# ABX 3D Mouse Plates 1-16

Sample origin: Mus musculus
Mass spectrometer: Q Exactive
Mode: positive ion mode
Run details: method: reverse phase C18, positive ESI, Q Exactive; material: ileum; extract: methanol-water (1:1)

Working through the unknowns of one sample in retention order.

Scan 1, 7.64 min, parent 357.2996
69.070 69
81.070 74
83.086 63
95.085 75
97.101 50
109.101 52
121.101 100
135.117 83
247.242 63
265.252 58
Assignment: A weak lead: MG 18:1, C21H40O4, [M+H]+. (p = 0.51).
Assigned peaks: 69.070 C5H9+ | 81.070 C6H9+ | 83.086 C6H11+ | 95.085 C7H11+ | 97.101 C7H13+ | 109.101 C8H13+ | 121.101 C9H13+ | 135.117 C10H15+ | 247.242 C18H31+ (loss of C3H10O4) | 265.252 C18H33O+ (loss of C3H8O3)

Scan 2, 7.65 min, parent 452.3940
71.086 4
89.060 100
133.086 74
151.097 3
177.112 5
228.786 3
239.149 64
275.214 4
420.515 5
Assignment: [M+NH4]+ of C24H50O6; probably CCCCCCCCCCCCCCOCCOCCOCCOCCOCCO or a near isomer. Likely class: Organooxygen compounds. (p = 0.74).
Assigned peaks: 71.086 C5H11+ | 239.149 C10H23O6+
Structure candidates for C24H50O6 [M+NH4]+, most likely first: CCCCCCCCCCCCCCOCCOCCOCCOCCOCCO: 0.74 | none of these: 0.26

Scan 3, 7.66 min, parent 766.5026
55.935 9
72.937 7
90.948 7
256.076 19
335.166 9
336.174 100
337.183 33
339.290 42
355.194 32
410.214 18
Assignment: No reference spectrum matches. No formula scored well.

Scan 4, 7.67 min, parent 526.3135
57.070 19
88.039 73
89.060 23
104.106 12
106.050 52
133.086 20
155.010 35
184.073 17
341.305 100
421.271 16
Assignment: A weak lead: LPS 18:0, C24H48NO9P, [M+H]+. (p = 0.91).
Assigned peaks: 57.070 C4H9+ | 88.039 C3H6NO2+ | 89.060 C4H9O2+ | 104.106 C5H14NO+ | 106.050 C3H8NO3+ | 133.086 C6H13O3+ | 155.010 C3H8O5P+ | 184.073 C5H15NO4P+ | 341.305 C21H41O3+ (loss of C3H8NO6P) | 421.271 C21H42O6P+ (loss of C3H7NO3)

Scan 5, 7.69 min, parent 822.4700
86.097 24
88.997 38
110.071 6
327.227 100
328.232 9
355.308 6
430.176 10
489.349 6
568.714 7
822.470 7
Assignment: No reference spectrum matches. No formula scored well. By mass alone: 110.071 C5H8N3+, 86.097 C5H12N+.

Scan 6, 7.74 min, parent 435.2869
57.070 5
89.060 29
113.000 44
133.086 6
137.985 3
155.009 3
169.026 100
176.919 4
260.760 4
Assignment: Ion C22H44O6P+, likely [M+H]+ of C22H43O6P; structure open. A better scan would help confirm this. (p = 0.86).
Assigned peaks: 57.070 C4H9+ | 113.000 CH6O4P+ | 169.026 C4H10O5P+
Structure candidates for C22H43O6P [M+H]+, most likely first: CCCCCCCCC=CCCCCCCC=COCC(O)COP(=O)(O)OC (in silico): 0.12 | none of these: 0.88

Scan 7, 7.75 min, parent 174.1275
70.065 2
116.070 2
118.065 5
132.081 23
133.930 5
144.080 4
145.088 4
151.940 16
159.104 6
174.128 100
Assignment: [M+H]+ of C12H15N, probably 2,2,4-Trimethyl-1,2-dihydroquinoline, CC1=CC(C)(C)Nc2ccccc21. (p = 0.79).
Assigned peaks: 70.065 C4H8N+ (loss of C8H8) | 118.065 C8H8N+ (loss of C4H8) | 132.081 C9H10N+ (loss of C3H6) | 144.080 C10H10N+ (loss of C2H6) | 145.088 C10H11N+• | 159.104 C11H13N+• | 174.128 precursor
Structure candidates for C12H15N [M+H]+, most likely first: 2,2,4-Trimethyl-1,2-dihydroquinoline, CC1=CC(C)(C)Nc2ccccc21: 0.79 | none of these: 0.21

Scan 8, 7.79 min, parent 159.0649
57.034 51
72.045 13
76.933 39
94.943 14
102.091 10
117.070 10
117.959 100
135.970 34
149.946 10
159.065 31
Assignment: Ion formula probably C7H11O4+. A better scan would help confirm this.

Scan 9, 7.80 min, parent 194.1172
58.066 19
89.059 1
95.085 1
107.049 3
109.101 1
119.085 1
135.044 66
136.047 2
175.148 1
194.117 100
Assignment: [M]+ of C11H16NO2; best candidate, uncertain: (4-carboxyphenyl)methyl-trimethylazanium, C[N+](C)(C)Cc1ccc(C(=O)O)cc1. (p = 0.58).
Assigned peaks: 58.066 C3H8N+ (loss of C8H8O2) | 107.049 C7H7O+ (loss of C4H9NO) | 135.044 C8H7O2+ (loss of C3H9N) | 194.117 precursor
Structure candidates for C11H16NO2 [M]+, most likely first: (4-carboxyphenyl)methyl-trimethylazanium, C[N+](C)(C)Cc1ccc(C(=O)O)cc1: 0.58 | (3-carboxyphenyl)methyl-trimethylazanium, C[N+](C)(C)Cc1cccc(C(=O)O)c1: 0.06 | none of these: 0.36

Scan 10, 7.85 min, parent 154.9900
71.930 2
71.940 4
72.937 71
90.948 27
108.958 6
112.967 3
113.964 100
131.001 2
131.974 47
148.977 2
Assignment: Reads as inorganic or metal-containing ion. (p = 0.80)

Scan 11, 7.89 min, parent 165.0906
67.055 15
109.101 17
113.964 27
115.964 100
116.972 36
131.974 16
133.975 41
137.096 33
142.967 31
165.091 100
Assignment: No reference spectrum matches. No formula scored well. Precursor loses CO to 137.096. By mass alone: 137.096 C9H13O+, 109.101 C8H13+, 67.055 C5H7+.

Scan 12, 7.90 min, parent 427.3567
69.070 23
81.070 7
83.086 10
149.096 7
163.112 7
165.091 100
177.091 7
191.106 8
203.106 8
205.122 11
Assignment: Ion C29H47O2+, likely [M+H]+ of C29H46O2; structure open. Likely class: Prenol lipids. (p = 0.84).
Assigned peaks: 69.070 C5H9+ | 81.070 C6H9+ | 83.086 C6H11+ | 149.096 C10H13O+ | 163.112 C11H15O+ | 165.091 C10H13O2+ | 177.091 C11H13O2+ | 191.106 C12H15O2+ | 203.106 C13H15O2+ | 205.122 C13H17O2+
Structure candidates for C29H46O2 [M+H]+, most likely first: CC(C)=CCCC(C)=CCCC(C)CCCC1(C)CCc2c(C)c(O)c(C)c(C)c2O1: 0.49 | none of these: 0.51

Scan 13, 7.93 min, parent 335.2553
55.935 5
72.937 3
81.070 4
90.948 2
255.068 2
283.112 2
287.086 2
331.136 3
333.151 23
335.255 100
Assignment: The ion is C19H36NaO3+. Another ion of the same compound would help confirm this.

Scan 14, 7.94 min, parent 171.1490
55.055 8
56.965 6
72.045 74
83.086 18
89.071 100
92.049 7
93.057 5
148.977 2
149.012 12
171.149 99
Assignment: Ion C9H19N2O+, likely [M+H]+ of C9H18N2O; structure open. (p = 0.89).
Assigned peaks: 55.055 C4H7+ (loss of C5H12N2O) | 72.045 C3H6NO+ (loss of C6H13N) | 83.086 C6H11+ (loss of C3H8N2O) | 89.071 C3H9N2O+ (loss of C6H10) | 92.049 C6H6N+ (loss of C3H13NO) | 171.149 precursor
Structure candidates for C9H18N2O [M+H]+, most likely first: 3-Cyclohexyl-1,1-dimethylurea, CN(C)C(=O)NC1CCCCC1: 0.28 | none of these: 0.72

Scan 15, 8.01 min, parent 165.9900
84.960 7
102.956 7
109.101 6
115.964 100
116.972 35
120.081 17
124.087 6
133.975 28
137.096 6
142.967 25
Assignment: Reads as inorganic or metal-containing ion. (p = 0.80)

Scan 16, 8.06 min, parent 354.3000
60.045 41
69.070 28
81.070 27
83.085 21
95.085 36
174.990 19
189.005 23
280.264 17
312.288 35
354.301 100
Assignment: Ion C21H40NO3+, likely [M+H]+ of C21H39NO3; structure open. Likely class: Fatty Acyls. (p = 0.73).
Assigned peaks: 60.045 C2H6NO+ | 69.070 C5H9+ | 81.070 C6H9+ | 83.085 C6H11+ | 95.085 C7H11+ | 280.264 C18H34NO+ (loss of C3H6O2) | 312.288 C19H38NO2+ (loss of C2H2O) | 354.301 precursor
Structure candidates, most likely first: methyl 10-acetamido-9-hydroxyoctadecanoate, CCCCCCCCC(NC(C)=O)C(O)CCCCCCCC(=O)OC as [M+H-H2O]+: 0.18 | CCCCCCCCC1N=C(C)OC1CCCCCCCC(=O)OC as [M+H]+: 0.08 | methyl 8-[(2S,3R)-1-acetyl-3-octylaziridin-2-yl]octanoate, CCCCCCCCC1C(CCCCCCCC(=O)OC)N1C(C)=O as [M+H]+: 0.07 | CCCCCCCCC1OC(C)=NC1CCCCCCCC(=O)OC as [M+H]+: 0.06 | none of these: 0.61

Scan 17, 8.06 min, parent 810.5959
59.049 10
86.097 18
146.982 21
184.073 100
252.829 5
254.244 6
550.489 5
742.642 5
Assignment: Ion C46H85NO8P+, likely [M+H]+ of C46H84NO8P; structure open. Likely class: Glycerophospholipids. A better scan would help confirm this. (p = 0.80).
Assigned peaks: 59.049 C3H7O+ | 86.097 C5H12N+ | 184.073 C5H15NO4P+

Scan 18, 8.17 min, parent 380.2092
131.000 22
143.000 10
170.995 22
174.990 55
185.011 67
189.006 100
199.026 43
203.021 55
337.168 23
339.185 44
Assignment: Reads as metal adduct ion. (p = 0.87)

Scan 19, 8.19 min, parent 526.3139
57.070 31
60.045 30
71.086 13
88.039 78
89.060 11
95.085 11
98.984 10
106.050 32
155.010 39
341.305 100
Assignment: A weak lead: LPS 18:0, C24H48NO9P, [M+H]+. (p = 0.66).
Assigned peaks: 57.070 C4H9+ | 60.045 C2H6NO+ | 71.086 C5H11+ | 88.039 C3H6NO2+ | 89.060 C4H9O2+ | 95.085 C7H11+ | 98.984 H4O4P+ | 106.050 C3H8NO3+ | 155.010 C3H8O5P+ | 341.305 C21H41O3+ (loss of C3H8NO6P)

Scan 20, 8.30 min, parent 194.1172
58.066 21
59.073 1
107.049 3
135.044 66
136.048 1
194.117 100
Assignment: [M]+ of C11H16NO2; best candidate, uncertain: (4-carboxyphenyl)methyl-trimethylazanium, C[N+](C)(C)Cc1ccc(C(=O)O)cc1. (p = 0.58).
Assigned peaks: 58.066 C3H8N+ (loss of C8H8O2) | 107.049 C7H7O+ (loss of C4H9NO) | 135.044 C8H7O2+ (loss of C3H9N) | 194.117 precursor
Structure candidates for C11H16NO2 [M]+, most likely first: (4-carboxyphenyl)methyl-trimethylazanium, C[N+](C)(C)Cc1ccc(C(=O)O)cc1: 0.58 | (3-carboxyphenyl)methyl-trimethylazanium, C[N+](C)(C)Cc1cccc(C(=O)O)c1: 0.06 | none of these: 0.36

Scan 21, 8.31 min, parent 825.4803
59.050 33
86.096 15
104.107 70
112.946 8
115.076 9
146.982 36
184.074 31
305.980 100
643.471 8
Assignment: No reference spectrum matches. No formula scored well. By mass alone: 115.076 C6H11O2+, 104.107 C5H14NO+, 86.096 C5H12N+, 59.050 C3H7O+.

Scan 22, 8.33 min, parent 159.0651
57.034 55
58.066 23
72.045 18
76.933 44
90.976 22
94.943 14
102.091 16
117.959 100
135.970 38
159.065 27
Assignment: Reads as inorganic or metal-containing ion. A better scan would help confirm this. (p = 0.78)

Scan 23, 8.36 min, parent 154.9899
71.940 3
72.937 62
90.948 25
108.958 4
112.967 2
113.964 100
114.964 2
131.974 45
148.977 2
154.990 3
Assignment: Reads as inorganic or metal-containing ion. (p = 0.80)

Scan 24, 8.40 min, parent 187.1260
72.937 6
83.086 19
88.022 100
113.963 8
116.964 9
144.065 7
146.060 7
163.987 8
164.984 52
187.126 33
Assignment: [M+H]+ of C9H18N2S; best candidate, uncertain: 3-cyclohexyl-1,1-dimethylthiourea, CN(C)C(=S)NC1CCCCC1. (p = 0.53).
Assigned peaks: 83.086 C6H11+ (loss of C3H8N2S) | 88.022 C3H6NS+ (loss of C6H13N) | 187.126 precursor
Structure candidates for C9H18N2S [M+H]+, most likely first: 3-cyclohexyl-1,1-dimethylthiourea, CN(C)C(=S)NC1CCCCC1: 0.53 | none of these: 0.47

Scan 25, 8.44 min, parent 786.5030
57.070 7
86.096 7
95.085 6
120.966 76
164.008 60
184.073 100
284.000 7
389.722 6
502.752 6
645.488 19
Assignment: Ion formula probably C43H74NNaO8P+. Likely class: Glycerophospholipids. (p = 0.77).
Assigned peaks: 57.070 C4H9+ | 86.096 C5H12N+ | 95.085 C7H11+ | 164.008 C2H8NNaO4P+

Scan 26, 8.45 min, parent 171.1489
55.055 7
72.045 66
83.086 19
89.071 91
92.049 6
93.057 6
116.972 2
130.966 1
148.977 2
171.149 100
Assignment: Ion C9H19N2O+, likely [M+H]+ of C9H18N2O; structure open. (p = 0.90).
Assigned peaks: 55.055 C4H7+ (loss of C5H12N2O) | 72.045 C3H6NO+ (loss of C6H13N) | 83.086 C6H11+ (loss of C3H8N2O) | 89.071 C3H9N2O+ (loss of C6H10) | 92.049 C6H6N+ (loss of C3H13NO) | 171.149 precursor
Structure candidates for C9H18N2O [M+H]+, most likely first: 3-Cyclohexyl-1,1-dimethylurea, CN(C)C(=O)NC1CCCCC1: 0.28 | none of these: 0.72

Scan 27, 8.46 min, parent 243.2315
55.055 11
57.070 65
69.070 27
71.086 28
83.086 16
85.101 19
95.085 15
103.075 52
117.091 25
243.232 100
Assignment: Ion C15H31O2+, likely [M+H]+ of C15H30O2; structure open. Likely class: Fatty Acyls. (p = 0.98).
Assigned peaks: 55.055 C4H7+ (loss of C11H24O2) | 57.070 C4H9+ (loss of C11H22O2) | 69.070 C5H9+ (loss of C10H22O2) | 71.086 C5H11+ (loss of C10H20O2) | 83.086 C6H11+ (loss of C9H20O2) | 85.101 C6H13+ (loss of C9H18O2) | 95.085 C7H11+ (loss of C8H20O2) | 103.075 C5H11O2+ (loss of C10H20) | 117.091 C6H13O2+ (loss of C9H18) | 243.232 precursor
Structure candidates for C15H30O2 [M+H]+, most likely first: Pentadecanoic acid, CCCCCCCCCCCCCCC(=O)O: 0.12 | Methyl tetradecanoate, CCCCCCCCCCCCCC(=O)OC: 0.04 | none of these: 0.84

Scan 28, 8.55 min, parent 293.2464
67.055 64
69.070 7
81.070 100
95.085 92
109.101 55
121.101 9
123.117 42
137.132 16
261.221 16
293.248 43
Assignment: A weak lead: FA 18:3 methyl ester, C19H32O2, [M+H]+. (p = 0.54).
Assigned peaks: 67.055 C5H7+ | 69.070 C5H9+ | 81.070 C6H9+ | 95.085 C7H11+ (loss of C12H22O2) | 109.101 C8H13+ (loss of C11H20O2) | 121.101 C9H13+ (loss of C10H20O2) | 123.117 C9H15+ (loss of C10H18O2) | 137.132 C10H17+ (loss of C9H16O2) | 261.221 C18H29O+ (loss of CH4O) | 293.248 precursor

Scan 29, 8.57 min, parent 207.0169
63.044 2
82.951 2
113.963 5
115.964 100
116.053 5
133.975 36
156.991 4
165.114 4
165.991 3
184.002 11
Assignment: Reads as inorganic or metal-containing ion. A better scan would help confirm this. (p = 0.77)

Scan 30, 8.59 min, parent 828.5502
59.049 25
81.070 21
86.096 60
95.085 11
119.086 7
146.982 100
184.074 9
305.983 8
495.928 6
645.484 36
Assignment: Probably PC 38:6, C46H80NO8P, as [M+Na]+. (p = 0.86).
Assigned peaks: 59.049 C3H7O+ | 81.070 C6H9+ | 86.096 C5H12N+ | 95.085 C7H11+ | 119.086 C9H11+ | 146.982 C2H5NaO4P+

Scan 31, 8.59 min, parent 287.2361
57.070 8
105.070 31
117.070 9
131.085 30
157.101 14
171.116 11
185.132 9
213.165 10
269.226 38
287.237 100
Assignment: The ion is C20H31O+. A better scan would help confirm this. (p = 0.94).
Assigned peaks: 57.070 C4H9+ | 105.070 C8H9+ (loss of C12H22O) | 117.070 C9H9+ (loss of C11H22O) | 131.085 C10H11+ (loss of C10H20O) | 157.101 C12H13+ (loss of C8H18O) | 171.116 C13H15+ (loss of C7H16O) | 185.132 C14H17+ (loss of C6H14O) | 213.165 C16H21+ (loss of C4H10O) | 269.226 C20H29+ (loss of H2O) | 287.237 precursor

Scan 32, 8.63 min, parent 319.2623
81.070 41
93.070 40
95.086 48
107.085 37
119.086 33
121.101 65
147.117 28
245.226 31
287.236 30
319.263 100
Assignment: A weak lead: FA 20:3;O methyl ester, C21H36O3, [M+H-H2O]+. (p = 0.74).
Assigned peaks: 81.070 C6H9+ | 93.070 C7H9+ | 95.086 C7H11+ | 107.085 C8H11+ | 119.086 C9H11+ | 121.101 C9H13+ (loss of C12H22O2) | 147.117 C11H15+ (loss of C10H20O2) | 245.226 C18H29+ (loss of C3H6O2) | 287.236 C20H31O+ (loss of CH4O) | 319.263 precursor

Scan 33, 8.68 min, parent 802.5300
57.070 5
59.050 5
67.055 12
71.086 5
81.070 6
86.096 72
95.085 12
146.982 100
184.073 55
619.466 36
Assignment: The ion is C44H78NNaO8P+. Likely class: Glycerophospholipids. (p = 0.97).
Assigned peaks: 57.070 C4H9+ | 59.050 C3H7O+ | 67.055 C5H7+ | 71.086 C5H11+ | 81.070 C6H9+ | 86.096 C5H12N+ | 95.085 C7H11+ | 146.982 C2H5NaO4P+

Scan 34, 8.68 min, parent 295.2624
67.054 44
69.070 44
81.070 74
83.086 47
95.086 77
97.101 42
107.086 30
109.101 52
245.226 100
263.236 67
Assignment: A weak lead: FA 18:1;O methyl ester, C19H36O3, [M+H-H2O]+. (p = 0.66).
Assigned peaks: 67.054 C5H7+ | 69.070 C5H9+ | 81.070 C6H9+ | 83.086 C6H11+ | 95.086 C7H11+ | 97.101 C7H13+ (loss of C12H22O2) | 107.086 C8H11+ (loss of C11H24O2) | 109.101 C8H13+ (loss of C11H22O2) | 245.226 C18H29+ (loss of CH6O2) | 263.236 C18H31O+ (loss of CH4O)
